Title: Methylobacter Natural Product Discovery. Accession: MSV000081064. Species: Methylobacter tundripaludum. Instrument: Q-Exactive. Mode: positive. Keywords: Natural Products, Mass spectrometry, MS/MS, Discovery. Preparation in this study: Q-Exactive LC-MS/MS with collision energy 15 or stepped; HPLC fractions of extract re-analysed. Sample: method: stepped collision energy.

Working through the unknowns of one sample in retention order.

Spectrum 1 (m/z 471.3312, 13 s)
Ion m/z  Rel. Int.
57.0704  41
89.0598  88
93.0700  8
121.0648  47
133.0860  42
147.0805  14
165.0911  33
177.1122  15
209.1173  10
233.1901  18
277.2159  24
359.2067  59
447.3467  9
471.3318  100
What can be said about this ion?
Fragment formulas: 359.2067 C18H31O7+, 121.0648 C8H9O+. Likely CC(C)(C)CC(C)(C)c1ccc(OCCOCCOCCOCCOCCOCCO)cc1 (C26H46O7, [M+H]+). Likely class: Benzene and substituted derivatives.
Structure candidates for C26H46O7 [M+H]+, most likely first: 71% CC(C)(C)CC(C)(C)c1ccc(OCCOCCOCCOCCOCCOCCO)cc1; 29% not listed

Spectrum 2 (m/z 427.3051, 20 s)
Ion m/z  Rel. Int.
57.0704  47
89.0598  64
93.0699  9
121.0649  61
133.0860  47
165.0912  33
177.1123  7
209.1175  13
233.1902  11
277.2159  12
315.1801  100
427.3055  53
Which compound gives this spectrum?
Fragment formulas: 315.1801 C16H27O6+, 277.2159 C18H29O2+, 209.1175 C12H17O3+, 165.0912 C10H13O2+, 121.0649 C8H9O+, 57.0704 C4H9+. [M+H]+ of C24H42O6; best candidate, uncertain: CC(C)(C)CC(C)(C)c1ccc(OCCOCCOCCOCCOCCO)cc1.
Structure candidates for C24H42O6 [M+H]+, most likely first: 69% CC(C)(C)CC(C)(C)c1ccc(OCCOCCOCCOCCOCCO)cc1; 31% not listed

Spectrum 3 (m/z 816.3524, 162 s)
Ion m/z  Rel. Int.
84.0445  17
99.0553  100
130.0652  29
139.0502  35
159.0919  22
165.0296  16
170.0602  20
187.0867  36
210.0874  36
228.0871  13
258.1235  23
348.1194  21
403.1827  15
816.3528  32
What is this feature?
Small ions: 159.0919 C10H11N2+, 139.0502 C6H7N2O2+, 130.0652 C9H8N+, 99.0553 C4H7N2O+, 84.0445 C4H6NO+. Commonly read as 159.0919 (tryptophan immonium), 130.0652 (indole methylene), 84.0445 (glutamate or glutamine fragment), though other structures fit. No confident formula. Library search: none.

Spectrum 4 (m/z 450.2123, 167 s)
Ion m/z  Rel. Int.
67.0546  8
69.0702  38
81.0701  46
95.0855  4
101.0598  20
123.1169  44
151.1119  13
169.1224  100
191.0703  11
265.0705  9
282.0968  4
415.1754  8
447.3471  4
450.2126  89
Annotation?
Fragment formulas: 169.1224 C10H17O2+, 151.1119 C10H15O+, 123.1169 C9H15+, 101.0598 C5H9O2+, 81.0701 C6H9+, 69.0702 C5H9+. Ion formula probably C23H32NO8+.

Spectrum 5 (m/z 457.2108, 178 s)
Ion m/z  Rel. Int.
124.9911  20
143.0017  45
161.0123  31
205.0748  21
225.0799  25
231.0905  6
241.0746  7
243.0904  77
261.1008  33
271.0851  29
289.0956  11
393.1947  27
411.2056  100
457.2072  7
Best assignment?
Precursor loses CH2O2 to 411.2056, CH2O2 + H2O to 393.1947. Tentative formulas, best first: C20H33N4O6S+, score 0.28. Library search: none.

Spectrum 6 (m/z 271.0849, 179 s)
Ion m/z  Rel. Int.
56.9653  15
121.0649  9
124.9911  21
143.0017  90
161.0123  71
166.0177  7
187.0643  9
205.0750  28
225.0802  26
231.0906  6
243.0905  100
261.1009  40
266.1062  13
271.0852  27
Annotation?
Reads as metal adduct ion.

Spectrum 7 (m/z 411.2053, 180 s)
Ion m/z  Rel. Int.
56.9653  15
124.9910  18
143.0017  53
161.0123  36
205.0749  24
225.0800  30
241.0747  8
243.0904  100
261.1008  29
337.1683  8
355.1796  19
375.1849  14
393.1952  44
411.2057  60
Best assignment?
Reads as metal adduct ion.

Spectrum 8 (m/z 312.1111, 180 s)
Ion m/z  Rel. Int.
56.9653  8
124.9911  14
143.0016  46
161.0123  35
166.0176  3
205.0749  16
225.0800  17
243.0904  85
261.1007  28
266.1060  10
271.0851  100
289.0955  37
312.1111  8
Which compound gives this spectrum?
Reads as metal adduct ion.

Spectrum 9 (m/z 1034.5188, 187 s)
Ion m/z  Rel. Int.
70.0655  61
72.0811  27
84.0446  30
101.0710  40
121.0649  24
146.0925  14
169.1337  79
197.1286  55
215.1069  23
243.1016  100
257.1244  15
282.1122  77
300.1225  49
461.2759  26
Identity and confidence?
Small ions: 169.1337 C9H17N2O+, 101.0710 C4H9N2O+, 84.0446 C4H6NO+, 72.0811 C4H10N+, 70.0655 C4H8N+. Commonly read as 84.0446 (glutamate or glutamine fragment), 70.0655 (proline immonium), though other structures fit. No confident formula. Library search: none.

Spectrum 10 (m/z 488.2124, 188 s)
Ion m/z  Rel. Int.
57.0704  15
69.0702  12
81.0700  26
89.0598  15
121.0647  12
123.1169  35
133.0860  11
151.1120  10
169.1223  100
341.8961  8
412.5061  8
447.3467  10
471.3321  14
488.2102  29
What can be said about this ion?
Ion formula probably C22H34NO11+. This ion alone may not settle the call.

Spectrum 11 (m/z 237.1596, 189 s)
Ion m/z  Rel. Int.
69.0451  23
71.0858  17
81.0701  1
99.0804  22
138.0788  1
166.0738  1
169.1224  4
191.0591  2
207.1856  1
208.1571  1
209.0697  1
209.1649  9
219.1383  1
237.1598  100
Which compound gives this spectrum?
Precursor loses CO to 209.1649. Peaks explained: 99.0804 C6H11O+, 69.0451 C3H5N2+. Ion C13H21N2O2+, likely [M+H]+ of C13H20N2O2; structure open.

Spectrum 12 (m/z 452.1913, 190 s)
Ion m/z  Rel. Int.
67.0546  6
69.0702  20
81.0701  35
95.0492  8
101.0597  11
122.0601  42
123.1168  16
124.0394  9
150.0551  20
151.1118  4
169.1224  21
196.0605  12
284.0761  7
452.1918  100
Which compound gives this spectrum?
Main product ions: 169.1224 C10H17O2+, 122.0601 C7H8NO+, 81.0701 C6H9+. Ion C22H30NO9+, likely [M+H]+ of C22H29NO9; structure open.

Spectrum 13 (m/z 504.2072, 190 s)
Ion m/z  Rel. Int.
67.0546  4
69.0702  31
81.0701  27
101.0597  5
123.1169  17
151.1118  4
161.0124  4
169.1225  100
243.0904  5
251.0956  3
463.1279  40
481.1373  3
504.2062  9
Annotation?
Small ions: 169.1225 C10H17O2+, 123.1169 C9H15+, 81.0701 C6H9+, 69.0702 C5H9+. No confident formula. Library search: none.

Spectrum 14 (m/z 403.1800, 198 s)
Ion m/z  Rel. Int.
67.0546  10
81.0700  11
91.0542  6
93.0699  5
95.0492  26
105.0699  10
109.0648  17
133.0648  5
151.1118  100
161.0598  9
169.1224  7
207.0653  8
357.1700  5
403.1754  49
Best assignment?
Small ions: 151.1118 C10H15O+, 109.0648 C7H9O+, 105.0699 C8H9+, 95.0492 C6H7O+, 81.0700 C6H9+. Tentative formulas, best first: C15H31O12+, score 0.39. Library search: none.

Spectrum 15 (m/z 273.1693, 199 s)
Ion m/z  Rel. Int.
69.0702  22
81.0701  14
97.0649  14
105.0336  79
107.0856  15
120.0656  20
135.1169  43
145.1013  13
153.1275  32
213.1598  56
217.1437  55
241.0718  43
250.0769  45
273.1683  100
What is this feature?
Small ions: 153.1275 C10H17O+, 135.1169 C10H15+, 107.0856 C8H11+, 97.0649 C6H9O+, 69.0702 C5H9+. No confident formula. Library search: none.

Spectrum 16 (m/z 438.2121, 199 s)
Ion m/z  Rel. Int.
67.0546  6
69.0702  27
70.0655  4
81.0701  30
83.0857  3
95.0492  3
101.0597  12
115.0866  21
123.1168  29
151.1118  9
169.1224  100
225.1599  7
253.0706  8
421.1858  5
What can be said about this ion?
Fragment formulas: 169.1224 C10H17O2+, 123.1168 C9H15+, 81.0701 C6H9+, 69.0702 C5H9+. Ion C22H32NO8+, likely [M+NH4]+ of C22H28O8; structure open.

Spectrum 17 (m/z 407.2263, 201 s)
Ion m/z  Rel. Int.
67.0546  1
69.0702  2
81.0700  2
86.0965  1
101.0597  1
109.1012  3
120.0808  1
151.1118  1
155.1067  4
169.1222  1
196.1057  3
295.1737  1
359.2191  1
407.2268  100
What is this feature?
Small ions: 155.1067 C9H15O2+, 109.1012 C8H13+, 101.0597 C5H9O2+, 81.0700 C6H9+, 69.0702 C5H9+. No confident formula. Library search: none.

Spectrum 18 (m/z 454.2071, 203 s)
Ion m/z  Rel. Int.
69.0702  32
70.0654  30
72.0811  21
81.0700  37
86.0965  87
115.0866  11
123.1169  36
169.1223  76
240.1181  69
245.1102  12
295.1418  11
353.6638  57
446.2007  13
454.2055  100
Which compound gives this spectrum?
Ion formula probably C22H32NO9+. A better scan would help confirm this.

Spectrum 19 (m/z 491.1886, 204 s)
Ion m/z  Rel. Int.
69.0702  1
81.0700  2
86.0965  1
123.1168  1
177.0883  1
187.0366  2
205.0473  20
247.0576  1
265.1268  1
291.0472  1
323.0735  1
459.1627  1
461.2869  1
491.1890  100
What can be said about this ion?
Fragments: 205.0473 C9H10NaO4+, 81.0700 C6H9+. Ion C23H32NaO10+, likely [M+Na]+ of C23H32O10; structure open.

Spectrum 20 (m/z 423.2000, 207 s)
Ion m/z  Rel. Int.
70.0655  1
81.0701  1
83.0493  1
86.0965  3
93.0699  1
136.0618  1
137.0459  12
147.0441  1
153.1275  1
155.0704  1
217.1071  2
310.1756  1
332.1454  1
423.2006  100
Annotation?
Small ions: 155.0704 C8H11O3+, 153.1275 C10H17O+, 86.0965 C5H12N+, 81.0701 C6H9+, 70.0655 C4H8N+. Commonly read as 86.0965 (leucine or isoleucine immonium), though other structures fit. No confident formula. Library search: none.

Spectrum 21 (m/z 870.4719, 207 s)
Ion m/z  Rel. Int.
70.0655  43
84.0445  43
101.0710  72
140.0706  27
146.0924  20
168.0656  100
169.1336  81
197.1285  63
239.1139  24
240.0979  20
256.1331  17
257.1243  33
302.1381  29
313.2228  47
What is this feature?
Small ions: 169.1336 C9H17N2O+, 168.0656 C8H10NO3+, 101.0710 C4H9N2O+, 84.0445 C4H6NO+, 70.0655 C4H8N+. Commonly read as 84.0445 (glutamate or glutamine fragment), 70.0655 (proline immonium), though other structures fit. No confident formula. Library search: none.

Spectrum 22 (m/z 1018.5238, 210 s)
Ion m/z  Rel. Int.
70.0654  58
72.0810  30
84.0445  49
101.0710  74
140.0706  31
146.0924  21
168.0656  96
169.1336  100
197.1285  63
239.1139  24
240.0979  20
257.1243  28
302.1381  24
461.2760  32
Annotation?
Small ions: 168.0656 C8H10NO3+, 140.0706 C7H10NO2+, 101.0710 C4H9N2O+, 84.0445 C4H6NO+, 70.0654 C4H8N+. Commonly read as 84.0445 (glutamate or glutamine fragment), 70.0654 (proline immonium), though other structures fit. No confident formula. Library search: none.

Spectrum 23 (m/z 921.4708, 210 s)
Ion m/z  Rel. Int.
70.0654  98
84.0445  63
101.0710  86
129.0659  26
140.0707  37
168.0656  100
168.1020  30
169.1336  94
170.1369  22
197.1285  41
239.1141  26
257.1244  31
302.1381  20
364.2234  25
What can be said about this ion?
Ion C46H65N8O12+, likely [M+H]+ of C46H64N8O12; structure open. A better scan would help confirm this.

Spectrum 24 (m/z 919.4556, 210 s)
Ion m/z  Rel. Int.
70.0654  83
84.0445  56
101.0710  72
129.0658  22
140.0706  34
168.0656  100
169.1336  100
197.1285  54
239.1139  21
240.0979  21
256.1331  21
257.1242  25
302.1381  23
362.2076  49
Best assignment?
Small ions: 129.0658 C5H9N2O2+, 101.0710 C4H9N2O+, 84.0445 C4H6NO+, 70.0654 C4H8N+. Commonly read as 84.0445 (glutamate or glutamine fragment), 70.0654 (proline immonium), though other structures fit. No confident formula. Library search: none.

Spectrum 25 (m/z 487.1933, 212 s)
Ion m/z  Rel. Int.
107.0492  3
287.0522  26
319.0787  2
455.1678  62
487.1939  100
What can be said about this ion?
Precursor loses CH4O to 455.1678. Assigned ions: 455.1678 C23H28NaO8+, 287.0522 C13H12NaO6+, 107.0492 C7H7O+. Ion C24H32NaO9+, likely [M+Na]+ of C24H32O9; structure open.

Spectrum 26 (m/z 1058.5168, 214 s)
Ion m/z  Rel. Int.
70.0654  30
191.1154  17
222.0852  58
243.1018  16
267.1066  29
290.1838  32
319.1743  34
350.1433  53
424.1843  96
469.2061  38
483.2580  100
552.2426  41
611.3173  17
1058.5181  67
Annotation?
Small ions: 70.0654 C4H8N+. Commonly read as 70.0654 (proline immonium), though other structures fit. No confident formula. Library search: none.

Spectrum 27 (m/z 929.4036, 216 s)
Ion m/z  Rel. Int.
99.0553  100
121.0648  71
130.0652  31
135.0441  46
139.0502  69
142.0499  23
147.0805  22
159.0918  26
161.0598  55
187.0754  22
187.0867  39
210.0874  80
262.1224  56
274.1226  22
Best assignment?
Main product ions: 262.1224 C18H16NO+, 210.0874 C9H12N3O3+, 161.0598 C10H9O2+, 139.0502 C6H7N2O2+, 121.0648 C8H9O+, 99.0553 C4H7N2O+. Ion C46H57N8O13+, likely [M+H]+ of C46H56N8O13; structure open.

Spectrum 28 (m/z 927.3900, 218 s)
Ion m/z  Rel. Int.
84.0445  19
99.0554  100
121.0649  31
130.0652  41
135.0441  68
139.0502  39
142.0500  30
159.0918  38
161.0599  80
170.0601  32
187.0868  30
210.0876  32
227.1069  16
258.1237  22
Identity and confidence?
Small ions: 159.0918 C10H11N2+, 139.0502 C6H7N2O2+, 130.0652 C9H8N+, 121.0649 C8H9O+, 99.0554 C4H7N2O+. Commonly read as 159.0918 (tryptophan immonium), 130.0652 (indole methylene), though other structures fit. No confident formula. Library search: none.

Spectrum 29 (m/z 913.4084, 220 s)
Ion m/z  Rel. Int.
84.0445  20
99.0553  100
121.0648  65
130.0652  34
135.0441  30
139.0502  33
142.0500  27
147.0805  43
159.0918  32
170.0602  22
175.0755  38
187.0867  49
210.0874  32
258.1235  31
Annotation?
Assigned ions: 121.0648 C8H9O+, 99.0553 C4H7N2O+. Ion formula probably C46H57N8O12+.
